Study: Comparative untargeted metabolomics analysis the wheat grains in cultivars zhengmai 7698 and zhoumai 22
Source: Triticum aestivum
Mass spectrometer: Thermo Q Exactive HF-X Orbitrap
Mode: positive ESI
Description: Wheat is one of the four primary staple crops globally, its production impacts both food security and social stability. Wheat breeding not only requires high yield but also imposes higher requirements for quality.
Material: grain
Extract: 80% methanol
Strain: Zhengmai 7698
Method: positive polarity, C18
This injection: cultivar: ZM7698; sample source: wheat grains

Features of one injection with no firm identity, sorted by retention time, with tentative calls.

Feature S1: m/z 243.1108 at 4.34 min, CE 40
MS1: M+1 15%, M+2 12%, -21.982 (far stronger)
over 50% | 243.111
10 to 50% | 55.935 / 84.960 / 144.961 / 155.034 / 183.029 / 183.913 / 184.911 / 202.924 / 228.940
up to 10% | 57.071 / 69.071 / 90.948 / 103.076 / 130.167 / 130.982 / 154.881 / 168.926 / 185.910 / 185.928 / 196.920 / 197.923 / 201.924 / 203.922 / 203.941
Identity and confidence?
The ion is C12H16N2NaO2+. This ion alone may not settle the call.

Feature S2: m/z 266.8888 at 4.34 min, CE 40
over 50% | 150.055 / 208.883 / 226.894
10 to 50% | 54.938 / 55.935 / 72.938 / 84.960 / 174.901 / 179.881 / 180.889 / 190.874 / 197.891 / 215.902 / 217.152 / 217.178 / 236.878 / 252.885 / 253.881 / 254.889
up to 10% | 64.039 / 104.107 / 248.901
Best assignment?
Likely inorganic or metal-containing ion. The spectrum may be mixed.

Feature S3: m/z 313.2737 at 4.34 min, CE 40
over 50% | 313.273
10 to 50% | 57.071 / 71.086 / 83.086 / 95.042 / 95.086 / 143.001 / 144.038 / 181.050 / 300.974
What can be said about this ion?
The ion is C19H37O3+. The spectrum may be mixed.

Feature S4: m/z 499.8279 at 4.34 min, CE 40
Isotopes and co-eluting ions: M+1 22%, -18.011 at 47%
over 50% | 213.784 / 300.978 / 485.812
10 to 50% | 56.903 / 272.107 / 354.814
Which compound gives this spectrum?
Likely inorganic or metal-containing ion.

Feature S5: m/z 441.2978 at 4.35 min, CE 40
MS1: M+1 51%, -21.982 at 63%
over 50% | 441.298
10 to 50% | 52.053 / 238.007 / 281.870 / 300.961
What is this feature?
Tentative composition C26H42NaO4+. This ion alone may not settle the call.

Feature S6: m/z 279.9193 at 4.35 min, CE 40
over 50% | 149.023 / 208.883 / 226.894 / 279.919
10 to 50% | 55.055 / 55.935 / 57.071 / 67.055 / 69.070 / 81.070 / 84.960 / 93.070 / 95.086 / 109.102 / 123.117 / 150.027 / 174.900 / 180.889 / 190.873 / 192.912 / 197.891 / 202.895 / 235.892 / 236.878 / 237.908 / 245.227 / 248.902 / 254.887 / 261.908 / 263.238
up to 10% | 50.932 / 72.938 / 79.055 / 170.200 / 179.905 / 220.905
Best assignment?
Small ions: 79.055 C6H7+, 69.070 C5H9+, 67.055 C5H7+, 57.071 C4H9+, 55.055 C4H7+. No formula scored well. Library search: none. The spectrum may be mixed.

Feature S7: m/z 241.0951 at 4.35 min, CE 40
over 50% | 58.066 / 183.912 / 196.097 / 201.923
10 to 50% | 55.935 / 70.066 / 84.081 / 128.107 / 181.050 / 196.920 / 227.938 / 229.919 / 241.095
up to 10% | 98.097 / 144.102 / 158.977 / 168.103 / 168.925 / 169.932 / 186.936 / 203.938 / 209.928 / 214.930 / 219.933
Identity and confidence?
Small ions: 98.097 C6H12N+, 84.081 C5H10N+, 70.066 C4H8N+, 58.066 C3H8N+. Possible markers: 84.081 (lysine or pipecolate immonium). No formula scored well. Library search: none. The spectrum may be mixed.

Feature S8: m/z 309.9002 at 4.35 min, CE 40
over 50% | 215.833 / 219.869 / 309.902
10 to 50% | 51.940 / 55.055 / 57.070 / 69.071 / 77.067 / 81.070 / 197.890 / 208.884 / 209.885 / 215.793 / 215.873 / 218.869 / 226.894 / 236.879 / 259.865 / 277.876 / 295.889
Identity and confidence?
Likely inorganic or metal-containing ion. The spectrum may be mixed.

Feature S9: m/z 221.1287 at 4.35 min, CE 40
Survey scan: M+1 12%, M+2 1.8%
over 50% | 221.128 [C12H17N2O2+ precursor]
10 to 50% | 58.066 [C3H8N+]
up to 10% | 55.935 / 72.938 / 74.061 / 90.948 / 104.107 / 121.065 / 130.065 [C9H8N+ loss of C3H9NO2] / 132.045 [C8H6NO+ loss of C4H11NO] / 146.061 / 148.076 [C9H10NO+ loss of C3H7NO] / 157.076 / 158.060 [C10H8NO+ loss of C2H9NO] / 160.076 [C10H10NO+ loss of C2H7NO] / 174.901 / 175.087 [C10H11N2O+ loss of C2H6O] / 192.911 / 202.897 / 203.083 / 217.796
What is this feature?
Likely formula C12H16N2O2 ([M+H]+, ion C12H17N2O2+).
Ranked candidates for C12H16N2O2 [M+H]+: O=c1cccc2n1CC1CC2CN(CO)C1 (0.46); C[N+]1([O-])CC2CC(C1)c1cccc(=O)n1C2 (0.03); other (0.51)

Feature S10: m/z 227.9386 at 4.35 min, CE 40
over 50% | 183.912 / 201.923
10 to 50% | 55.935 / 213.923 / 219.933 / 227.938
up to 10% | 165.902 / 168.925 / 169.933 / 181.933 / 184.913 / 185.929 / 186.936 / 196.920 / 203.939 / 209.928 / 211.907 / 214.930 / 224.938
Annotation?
Likely inorganic or metal-containing ion.

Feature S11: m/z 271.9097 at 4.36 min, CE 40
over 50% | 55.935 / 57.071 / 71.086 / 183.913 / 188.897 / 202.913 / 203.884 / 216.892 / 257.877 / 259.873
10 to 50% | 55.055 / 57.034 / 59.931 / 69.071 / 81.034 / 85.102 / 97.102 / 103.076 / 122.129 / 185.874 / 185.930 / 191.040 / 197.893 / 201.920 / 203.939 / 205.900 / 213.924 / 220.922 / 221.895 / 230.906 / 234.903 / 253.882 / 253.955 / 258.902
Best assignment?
Likely inorganic or metal-containing ion. The spectrum may be mixed.

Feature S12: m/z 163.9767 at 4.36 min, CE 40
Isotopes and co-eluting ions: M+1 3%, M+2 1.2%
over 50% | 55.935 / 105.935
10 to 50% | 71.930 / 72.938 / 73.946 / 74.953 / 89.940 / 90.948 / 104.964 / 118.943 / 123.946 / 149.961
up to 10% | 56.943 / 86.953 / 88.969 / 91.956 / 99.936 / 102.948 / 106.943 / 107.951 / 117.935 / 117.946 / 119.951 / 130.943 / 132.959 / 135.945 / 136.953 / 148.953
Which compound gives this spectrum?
Likely inorganic or metal-containing ion.

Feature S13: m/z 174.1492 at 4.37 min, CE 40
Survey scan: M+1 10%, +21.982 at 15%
over 50% | 174.149 [C9H20NO2+ precursor]
10 to 50% | 60.082 [C3H10N+]
up to 10% | 53.940 / 56.965 / 58.066 [C3H8N+] / 59.074 / 69.071 [C5H9+] / 70.066 [C4H8N+] / 72.938 / 73.065 [C4H9O+] / 80.945 / 81.945 / 84.960 / 90.948 / 96.938 / 106.992 / 116.966 / 117.966 / 118.065 / 125.002 / 128.984 / 130.065 / 130.981 / 131.982 / 132.081 / 132.978 / 144.958 / 145.966 / 145.998 / 146.060 / 146.974 / 146.994 / 158.060 / 159.103 / 160.014 / 161.010
What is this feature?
Likely formula C9H19NO2 ([M+H]+, ion C9H20NO2+).

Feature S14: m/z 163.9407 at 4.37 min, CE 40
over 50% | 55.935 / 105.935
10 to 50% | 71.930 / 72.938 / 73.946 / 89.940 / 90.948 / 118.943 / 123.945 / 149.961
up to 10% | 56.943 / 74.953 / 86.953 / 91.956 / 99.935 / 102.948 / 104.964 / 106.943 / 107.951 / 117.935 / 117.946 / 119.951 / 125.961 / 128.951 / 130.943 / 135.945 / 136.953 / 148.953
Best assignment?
Likely inorganic or metal-containing ion. The spectrum may be mixed.

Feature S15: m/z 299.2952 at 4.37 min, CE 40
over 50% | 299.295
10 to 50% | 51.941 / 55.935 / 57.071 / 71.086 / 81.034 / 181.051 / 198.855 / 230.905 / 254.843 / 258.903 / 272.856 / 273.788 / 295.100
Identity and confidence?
Tentative composition C19H39O2+. The spectrum may be mixed.

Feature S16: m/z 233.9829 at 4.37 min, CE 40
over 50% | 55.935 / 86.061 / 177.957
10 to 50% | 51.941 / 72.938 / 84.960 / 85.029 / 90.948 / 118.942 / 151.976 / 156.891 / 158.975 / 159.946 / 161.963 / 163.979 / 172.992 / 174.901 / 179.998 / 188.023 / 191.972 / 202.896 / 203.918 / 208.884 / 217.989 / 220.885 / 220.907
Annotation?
Likely inorganic or metal-containing ion. The spectrum may be mixed.
